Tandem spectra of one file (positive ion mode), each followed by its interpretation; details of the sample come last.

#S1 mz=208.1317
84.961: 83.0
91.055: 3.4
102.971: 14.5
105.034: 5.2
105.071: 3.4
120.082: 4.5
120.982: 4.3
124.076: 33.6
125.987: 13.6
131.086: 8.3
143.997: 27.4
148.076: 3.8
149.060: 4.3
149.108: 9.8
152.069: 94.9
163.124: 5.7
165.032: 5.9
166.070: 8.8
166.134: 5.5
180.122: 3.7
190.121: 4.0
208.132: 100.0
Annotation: Ion formula probably C10H19NNaO2+. It comes off at 3.7 min.

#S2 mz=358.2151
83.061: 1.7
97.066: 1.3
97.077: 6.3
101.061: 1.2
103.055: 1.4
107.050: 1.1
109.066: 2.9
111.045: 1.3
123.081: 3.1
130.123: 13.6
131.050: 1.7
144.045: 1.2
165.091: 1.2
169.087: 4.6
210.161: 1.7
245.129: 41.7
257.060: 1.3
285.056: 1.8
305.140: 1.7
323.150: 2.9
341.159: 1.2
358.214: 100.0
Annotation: Low-mass fragments fit 130.123 C7H16NO+, 123.081 C8H11O+, 109.066 C7H9O+, 97.077 C5H9N2+. Formula: undetermined. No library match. It comes off at 3.8 min.

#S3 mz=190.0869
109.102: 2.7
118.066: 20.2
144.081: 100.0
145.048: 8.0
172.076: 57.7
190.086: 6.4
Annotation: [M+H]+ of C11H11NO2; best candidate, uncertain: 2-hydroxy-1-(1H-indol-3-yl)propan-1-one, CC(O)C(=O)c1c[nH]c2ccccc12. (p = 0.51). It comes off at 3.7 min.
Chance of each structure for C11H11NO2 [M+H]+: 2-hydroxy-1-(1H-indol-3-yl)propan-1-one, CC(O)C(=O)c1c[nH]c2ccccc12 (0.51); other (0.49)
Peak assignments: 190.086 C11H12NO2+ precursor; 172.076 C11H10NO+ loss of H2O; 144.081 C10H10N+ loss of CH2O2; 118.066 C8H8N+ loss of C3H4O2

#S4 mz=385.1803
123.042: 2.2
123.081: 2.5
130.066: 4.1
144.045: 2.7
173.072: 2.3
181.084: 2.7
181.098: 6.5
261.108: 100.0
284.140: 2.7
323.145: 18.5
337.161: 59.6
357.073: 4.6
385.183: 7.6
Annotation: Ion formula probably C13H26N6NaO6+. (p = 0.67). It comes off at 3.6 min.
Chance of each structure for C13H26N6O6 [M+Na]+: COCN(COC)c1nc(N(CO)CO)nc(N(COC)COC)n1 (0.32); COCN(CO)c1nc(N(CO)COC)nc(N(COC)COC)n1 (0.12); other (0.56)
Peak assignments: 385.183 C13H26N6NaO6+ precursor; 337.161 C12H22N6NaO4+ loss of CH4O2; 323.145 C11H20N6NaO4+ loss of C2H6O2; 181.098 C9H13N2O2+; 130.066 C9H8N+

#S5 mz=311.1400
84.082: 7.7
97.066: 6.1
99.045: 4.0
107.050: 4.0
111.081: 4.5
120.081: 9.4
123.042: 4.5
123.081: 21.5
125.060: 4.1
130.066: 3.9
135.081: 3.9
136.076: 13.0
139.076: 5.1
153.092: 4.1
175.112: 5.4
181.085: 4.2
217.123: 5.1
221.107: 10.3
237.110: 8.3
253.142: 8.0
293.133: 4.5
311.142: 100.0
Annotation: Ion formula probably C18H19N2O3+. (p = 0.57). It comes off at 3.6 min.
Peak assignments: 311.142 C18H19N2O3+ precursor; 217.123 C14H17O2+ loss of C4H2N2O; 175.112 C12H15O+; 153.092 C9H13O2+; 139.076 C8H11O2+; 136.076 C8H10NO+; 135.081 C9H11O+; 130.066 C9H8N+; 125.060 C7H9O2+; 123.081 C8H11O+; 120.081 C8H10N+; 111.081 C7H11O+; 107.050 C7H7O+; 99.045 C5H7O2+; 97.066 C6H9O+; 84.082 C5H10N+

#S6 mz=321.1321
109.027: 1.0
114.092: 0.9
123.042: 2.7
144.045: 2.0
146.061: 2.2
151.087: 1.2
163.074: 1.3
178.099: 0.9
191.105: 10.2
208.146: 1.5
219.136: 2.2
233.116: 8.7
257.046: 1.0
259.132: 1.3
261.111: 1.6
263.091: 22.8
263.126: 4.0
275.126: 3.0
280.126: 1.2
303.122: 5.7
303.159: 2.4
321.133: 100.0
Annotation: Ion formula probably C15H22NaO6+. (p = 0.81). It comes off at 3.7 min.
Peak assignments: 321.133 C15H22NaO6+ precursor; 303.122 C15H20NaO5+ loss of H2O; 275.126 C14H20NaO4+ loss of CH2O2; 263.126 C13H20NaO4+ loss of C2H2O2; 263.091 C12H16NaO5+ loss of C3H6O; 261.111 C13H18NaO4+ loss of C2H4O2; 259.132 C14H20NaO3+ loss of CH2O3; 233.116 C12H18NaO3+ loss of C3H4O3; 219.136 C12H20NaO2+; 191.105 C10H16NaO2+; 163.074 C8H12NaO2+; 123.042 C5H8NaO2+; 109.027 C4H6NaO2+

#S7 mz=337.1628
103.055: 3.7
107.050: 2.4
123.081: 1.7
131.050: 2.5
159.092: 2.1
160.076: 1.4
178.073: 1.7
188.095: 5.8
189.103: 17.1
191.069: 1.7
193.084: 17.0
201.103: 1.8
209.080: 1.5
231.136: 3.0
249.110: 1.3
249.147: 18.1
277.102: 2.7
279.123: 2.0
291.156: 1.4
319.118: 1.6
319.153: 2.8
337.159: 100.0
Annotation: Losses from the precursor: H2O to 319.153. Tentative formulas, best first: C14H21N6O4+, score 0.73. If right, neutral C14H20N6O4, [M+H]+. Assuming C14H21N6O4+: fragment formulas: 319.153 C14H19N6O3+, 249.147 C11H17N6O+, 249.110 C10H13N6O2+, 231.136 C11H15N6+, 209.080 C7H9N6O2+, 201.103 C12H13N2O+, 193.084 C7H9N6O+, 191.069 C7H7N6O+, 189.103 C11H13N2O+, 178.073 C7H8N5O+, 160.076 C10H10NO+, 159.092 C10H11N2+, 131.050 C9H7O+, 123.081 C8H11O+, 107.050 C7H7O+, 103.055 C8H7+. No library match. It comes off at 3.6 min.

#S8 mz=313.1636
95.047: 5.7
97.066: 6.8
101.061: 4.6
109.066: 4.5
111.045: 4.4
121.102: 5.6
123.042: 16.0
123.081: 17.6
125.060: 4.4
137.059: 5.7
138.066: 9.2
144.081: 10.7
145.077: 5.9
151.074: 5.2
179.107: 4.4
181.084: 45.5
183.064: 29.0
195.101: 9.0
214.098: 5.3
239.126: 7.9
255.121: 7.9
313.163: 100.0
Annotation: Low-mass fragments fit 145.077 C9H9N2+, 144.081 C10H10N+, 125.060 C7H9O2+, 123.081 C8H11O+, 121.102 C9H13+, 111.045 C6H7O2+, 109.066 C7H9O+, 101.061 C5H9O2+, 97.066 C6H9O+. Tentative formulas, best first: C14H26NaO6+, score 0.10. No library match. It comes off at 3.6 min.

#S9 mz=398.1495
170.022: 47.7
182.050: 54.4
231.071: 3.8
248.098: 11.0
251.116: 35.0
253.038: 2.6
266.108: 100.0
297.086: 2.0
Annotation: [M+H]+ of C16H23N5O5S; best candidate, uncertain: 2-Methylthioribosyl-trans-zeatin, CSc1nc(NCC=C(C)CO)c2ncn(C3OC(CO)C(O)C3O)c2n1. A better scan would help confirm this. (p = 0.59). It comes off at 3.7 min.
Chance of each structure for C16H23N5O5S [M+H]+: 2-Methylthioribosyl-trans-zeatin, CSc1nc(NCC=C(C)CO)c2ncn(C3OC(CO)C(O)C3O)c2n1 (0.59); other (0.41)
Peak assignments: 266.108 C11H16N5OS+; 251.116 C13H17NO4+•; 248.098 C11H14N5S+; 182.050 C6H8N5S+; 170.022 C7H6O5+•

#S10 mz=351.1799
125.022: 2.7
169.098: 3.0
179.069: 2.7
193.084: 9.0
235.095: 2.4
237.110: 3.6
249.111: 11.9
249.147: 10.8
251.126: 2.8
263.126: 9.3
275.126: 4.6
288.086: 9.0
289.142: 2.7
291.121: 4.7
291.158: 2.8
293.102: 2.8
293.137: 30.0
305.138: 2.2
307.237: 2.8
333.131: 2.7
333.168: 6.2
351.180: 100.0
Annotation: Ion formula probably C17H28NaO6+. The call may need more than this one scan. (p = 0.67). It comes off at 3.7 min.
Peak assignments: 351.180 C17H28NaO6+ precursor; 333.168 C17H26NaO5+ loss of H2O; 305.138 C15H22NaO5+ loss of C2H6O; 293.137 C14H22NaO5+ loss of C3H6O; 293.102 C13H18NaO6+ loss of C4H10; 291.158 C15H24NaO4+ loss of C2H4O2; 291.121 C14H20NaO5+ loss of C3H8O; 289.142 C15H22NaO4+ loss of C2H6O2; 275.126 C14H20NaO4+ loss of C3H8O2; 263.126 C13H20NaO4+ loss of C4H8O2; 251.126 C12H20NaO4+; 249.147 C13H22NaO3+; 249.111 C12H18NaO4+; 237.110 C11H18NaO4+; 235.095 C11H16NaO4+; 193.084 C9H14NaO3+; 179.069 C8H12NaO3+; 125.022 C4H6NaO3+

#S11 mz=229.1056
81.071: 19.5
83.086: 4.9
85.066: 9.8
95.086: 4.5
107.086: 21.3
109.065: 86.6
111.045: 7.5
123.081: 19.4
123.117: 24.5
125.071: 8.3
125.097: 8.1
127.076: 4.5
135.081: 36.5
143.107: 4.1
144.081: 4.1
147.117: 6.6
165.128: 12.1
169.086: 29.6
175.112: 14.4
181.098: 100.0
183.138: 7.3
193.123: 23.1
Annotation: Low-mass fragments fit 135.081 C9H11O+, 125.097 C8H13O+, 125.071 C6H9N2O+, 123.117 C9H15+, 123.081 C8H11O+, 85.066 C5H9O+. Formula: undetermined. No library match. It comes off at 3.8 min.

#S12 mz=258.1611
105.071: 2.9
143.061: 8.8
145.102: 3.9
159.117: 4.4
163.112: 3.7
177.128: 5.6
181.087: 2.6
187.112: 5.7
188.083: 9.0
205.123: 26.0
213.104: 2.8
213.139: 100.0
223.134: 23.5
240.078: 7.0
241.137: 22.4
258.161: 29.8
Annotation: Ion formula probably C15H20N3O+. (p = 0.57). It comes off at 3.8 min.
Peak assignments: 258.161 C15H20N3O+ precursor; 213.139 C14H17N2+ loss of CH3NO; 188.083 C10H10N3O+ loss of C5H10; 187.112 C13H15O+ loss of C2H5N3; 177.128 C12H17O+ loss of C3H3N3; 159.117 C12H15+ loss of C3H5N3O; 143.061 C9H7N2+

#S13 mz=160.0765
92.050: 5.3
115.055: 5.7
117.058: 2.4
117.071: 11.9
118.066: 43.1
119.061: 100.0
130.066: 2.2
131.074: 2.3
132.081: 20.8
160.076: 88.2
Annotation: Ion C10H10NO+, likely [M+H]+ of C10H9NO; structure open. It comes off at 3.6 min.

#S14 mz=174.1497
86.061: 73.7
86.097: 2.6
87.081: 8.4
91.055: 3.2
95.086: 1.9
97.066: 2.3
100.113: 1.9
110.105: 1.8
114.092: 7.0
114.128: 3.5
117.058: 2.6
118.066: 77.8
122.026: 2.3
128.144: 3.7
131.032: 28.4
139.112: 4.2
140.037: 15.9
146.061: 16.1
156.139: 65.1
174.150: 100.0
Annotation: Ion C9H20NO2+, likely [M+H]+ of C9H19NO2; structure open. (p = 0.75). It comes off at 3.7 min.
Peak assignments: 174.150 C9H20NO2+ precursor; 156.139 C9H18NO+ loss of H2O; 139.112 C9H15O+ loss of H2O + NH3; 128.144 C8H18N+ loss of CH2O2; 114.128 C7H16N+ loss of C2H4O2; 114.092 C6H12NO+ loss of C3H8O; 91.055 C7H7+ loss of C2H13NO2; 87.081 C5H11O+ loss of C4H9NO; 86.061 C4H8NO+ loss of C5H12O

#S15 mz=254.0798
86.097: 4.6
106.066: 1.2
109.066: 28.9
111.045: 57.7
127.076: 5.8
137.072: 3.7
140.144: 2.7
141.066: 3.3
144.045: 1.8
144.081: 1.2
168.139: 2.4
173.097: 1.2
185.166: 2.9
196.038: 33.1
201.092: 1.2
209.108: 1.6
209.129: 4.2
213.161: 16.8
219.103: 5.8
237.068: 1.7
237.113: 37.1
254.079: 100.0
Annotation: Ion C13H13NNaO3+, likely [M+Na]+ of C13H13NO3; structure open. Another ion of the same compound would help confirm this. (p = 0.90). It comes off at 3.8 min.
Peak assignments: 254.079 C13H13NNaO3+ precursor; 196.038 C10H7NNaO2+ loss of C3H6O; 127.076 C7H11O2+; 111.045 C6H7O2+; 109.066 C7H9O+

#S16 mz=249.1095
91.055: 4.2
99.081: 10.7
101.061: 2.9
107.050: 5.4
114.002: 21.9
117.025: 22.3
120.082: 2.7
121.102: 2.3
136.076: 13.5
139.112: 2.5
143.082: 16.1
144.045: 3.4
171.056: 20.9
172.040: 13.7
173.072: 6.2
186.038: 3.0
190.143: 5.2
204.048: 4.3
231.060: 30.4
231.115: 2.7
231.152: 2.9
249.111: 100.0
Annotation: Low-mass fragments fit 143.082 C6H11N2O2+, 139.112 C9H15O+, 121.102 C9H13+, 107.050 C7H7O+, 101.061 C5H9O2+, 99.081 C6H11O+, 91.055 C7H7+. Formula: undetermined. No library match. It comes off at 3.6 min.

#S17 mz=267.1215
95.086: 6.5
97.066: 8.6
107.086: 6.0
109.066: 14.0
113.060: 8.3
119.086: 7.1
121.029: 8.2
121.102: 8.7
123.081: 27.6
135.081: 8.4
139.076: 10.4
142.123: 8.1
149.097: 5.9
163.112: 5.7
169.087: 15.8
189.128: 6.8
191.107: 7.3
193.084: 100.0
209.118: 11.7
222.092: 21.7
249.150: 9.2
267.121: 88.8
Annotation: Ion C12H20NaO5+, likely [M+Na]+ of C12H20O5; structure open. (p = 0.77). It comes off at 3.8 min.
Peak assignments: 267.121 C12H20NaO5+ precursor; 209.118 C12H17O3+ loss of H3NaO2; 193.084 C9H14NaO3+ loss of C3H6O2; 191.107 C12H15O2+ loss of H5NaO3; 169.087 C9H13O3+ loss of C3H7NaO2; 163.112 C11H15O+; 149.097 C10H13O+; 139.076 C8H11O2+; 135.081 C9H11O+; 123.081 C8H11O+; 121.102 C9H13+; 121.029 C7H5O2+; 119.086 C9H11+; 113.060 C6H9O2+; 109.066 C7H9O+; 107.086 C8H11+; 97.066 C6H9O+; 95.086 C7H11+

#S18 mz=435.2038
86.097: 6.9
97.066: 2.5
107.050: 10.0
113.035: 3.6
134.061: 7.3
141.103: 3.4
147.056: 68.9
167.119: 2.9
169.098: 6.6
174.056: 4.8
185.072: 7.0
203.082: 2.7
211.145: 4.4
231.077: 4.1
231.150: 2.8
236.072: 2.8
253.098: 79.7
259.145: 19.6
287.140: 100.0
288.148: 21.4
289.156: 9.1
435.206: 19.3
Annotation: Ion formula probably C24H27N4O4+. (p = 0.61). It comes off at 3.8 min.
Chance of each structure for C24H26N4O4 [M+H]+: O=C(CCC(=O)N1CC(=O)Nc2ccccc21)Nc1cccc(CN2CCCCC2=O)c1 (0.06); Cc1c(NC(=O)CCC(=O)N2CC(=O)Nc3ccccc32)cccc1C(=O)N1CCCC1 (0.04); other (0.90)
Peak assignments: 435.206 C24H27N4O4+ precursor; 289.156 C16H21N2O3+; 288.148 C16H20N2O3+•; 287.140 C16H19N2O3+; 259.145 C15H19N2O2+; 253.098 C15H13N2O2+; 231.077 C12H11N2O3+; 211.145 C11H19N2O2+; 185.072 C11H9N2O+; 174.056 C10H8NO2+; 169.098 C8H13N2O2+; 147.056 C8H7N2O+; 134.061 C8H8NO+; 107.050 C7H7O+; 86.097 C5H12N+

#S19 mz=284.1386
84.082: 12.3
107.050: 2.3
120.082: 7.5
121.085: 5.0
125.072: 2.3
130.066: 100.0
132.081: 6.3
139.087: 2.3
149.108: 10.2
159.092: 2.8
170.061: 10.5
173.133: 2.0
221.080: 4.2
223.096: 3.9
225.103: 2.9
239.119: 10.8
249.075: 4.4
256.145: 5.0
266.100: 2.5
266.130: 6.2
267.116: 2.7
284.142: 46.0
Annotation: Low-mass fragments fit 149.108 C9H13N2+, 132.081 C9H10N+, 130.066 C9H8N+, 120.082 C8H10N+, 84.082 C5H10N+. Often a marker: 130.066 (indole methylene); isomers are possible. Formula: undetermined. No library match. It comes off at 3.8 min.

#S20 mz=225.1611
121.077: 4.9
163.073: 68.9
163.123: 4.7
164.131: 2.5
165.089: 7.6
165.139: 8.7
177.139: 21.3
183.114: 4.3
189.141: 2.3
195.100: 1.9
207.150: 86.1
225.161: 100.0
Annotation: Ion C12H21N2O2+, likely [M+H]+ of C12H20N2O2; structure open. (p = 0.89). It comes off at 3.7 min.
Peak assignments: 225.161 C12H21N2O2+ precursor; 207.150 C12H19N2O+ loss of H2O; 183.114 C9H15N2O2+ loss of C3H6; 177.139 C11H17N2+ loss of CH4O2; 165.139 C10H17N2+ loss of C2H4O2; 163.123 C10H15N2+ loss of C2H6O2; 121.077 C7H9N2+

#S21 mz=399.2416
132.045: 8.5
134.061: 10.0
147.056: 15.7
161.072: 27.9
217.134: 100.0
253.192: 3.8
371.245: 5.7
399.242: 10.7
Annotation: Tentative formulas, best first: C22H31N4O3+, score 0.23. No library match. It comes off at 3.8 min.

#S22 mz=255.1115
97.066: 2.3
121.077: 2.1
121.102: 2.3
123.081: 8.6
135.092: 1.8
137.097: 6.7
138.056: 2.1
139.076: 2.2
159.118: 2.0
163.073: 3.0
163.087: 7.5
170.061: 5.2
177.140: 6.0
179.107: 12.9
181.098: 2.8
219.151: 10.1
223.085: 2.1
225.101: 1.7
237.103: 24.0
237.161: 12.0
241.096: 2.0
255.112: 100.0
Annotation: Low-mass fragments fit 159.118 C12H15+, 138.056 C7H8NO2+, 137.097 C9H13O+, 135.092 C8H11N2+, 123.081 C8H11O+, 121.102 C9H13+, 121.077 C7H9N2+, 97.066 C6H9O+. Formula: undetermined. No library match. It comes off at 3.8 min.

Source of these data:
The study covers: Epicoccum, Bacillus
Instrument: Q Exactive
Preparation in this study: Crude extracts of 1 L cultures grown for 1 week; analysed on a Q Exactive mass spectrometer.
Material: crude extract of culture
Time: 1 week
Dataset: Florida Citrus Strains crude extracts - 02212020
